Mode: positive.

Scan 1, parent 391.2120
Big peaks (>40%): 391.2092 [C22H31O6+ precursor] | Mid-size peaks (10-40%): 149.0231 [C8H5O3+], 373.1971 | Small peaks (<10%): 57.0701 [C4H9+], 71.0855 [C5H11+], 83.0854 [C6H11+], 97.1010 [C7H13+], 99.0439 [C5H7O2+], 125.0959 [C8H13O+], 143.0701 [C7H11O3+], 167.0337 [C8H7O4+], 167.0695 [C9H11O3+], 175.0963 [C8H15O4+], 189.1119 [C9H17O4+], 199.0960 [C10H15O4+ (C12H16O2 lost)], 213.1116 [C11H17O4+ (C11H14O2 lost)], 215.1271 [C11H19O4+ (C11H12O2 lost)], 227.1272 [C12H19O4+ (C10H12O2 lost)], 245.1375 [C12H21O5+ (C10H10O lost)], 251.1249, 333.1666, 374.1984
Assignment: C22H31O6+; most likely C22H30O6 as [M+H]+. No structure assigned. A better scan would help confirm this. (p = 0.75). RT = 4.1 min

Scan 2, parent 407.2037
Big peaks (>40%): 251.1250 [C12H20NaO4+ (C8H12O3 lost)], 407.2021 [C20H32NaO7+ precursor] | Mid-size peaks (10-40%): 293.1354 [C14H22NaO5+ (C6H10O2 lost)] | Small peaks (<10%): 167.0679 [C7H12NaO3+], 227.1272 [C12H19O4+ (C8H13NaO3 lost)], 233.1145 [C12H18NaO3+ (C8H14O4 lost)], 245.1380 [C12H21O5+ (C8H11NaO2 lost)], 252.1284, 265.1407 [C13H22NaO4+ (C7H10O3 lost)], 389.1920 [C20H30NaO6+ (H2O lost)]
Assignment: Best ion formula, uncertain: C20H32NaO7+. A better scan would help confirm this. (p = 0.82). RT = 4.1 min

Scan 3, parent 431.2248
Big peaks (>40%): 431.2250 [C19H36NaO9+ precursor] | Mid-size peaks (10-40%): 154.1224 | Small peaks (<10%): 81.0699 [C6H9+], 95.0855 [C7H11+], 97.1011 [C7H13+], 99.0439 [C5H7O2+], 107.0852 [C8H11+], 109.0647 [C7H9O+], 109.1011 [C8H13+], 123.0802 [C8H11O+], 125.0960 [C8H13O+], 137.0959 [C9H13O+], 141.0907 [C8H13O2+], 165.0905 [C10H13O2+], 181.0493 [C9H9O4+], 183.1012 [C10H15O3+], 189.1117 [C9H17O4+], 217.1422 [C11H21O4+], 227.1272 [C12H19O4+], 287.1480 [C14H23O6+ (C5H13NaO3 lost)], 388.2686, 413.2182
Assignment: Best ion formula, uncertain: C19H36NaO9+. This ion alone may not settle the call. (p = 0.68). RT = 4.1 min

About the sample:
Source given for the study: built environment
Acquired on: Q Exactive
Surface location: WomensRestroom_DoorHandle
Material: metal surface swab
Setting: office building
Method: C18 positive ESI Q Exactive Plus
Extract: 50% ethanol
Title: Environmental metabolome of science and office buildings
Keywords: built environment
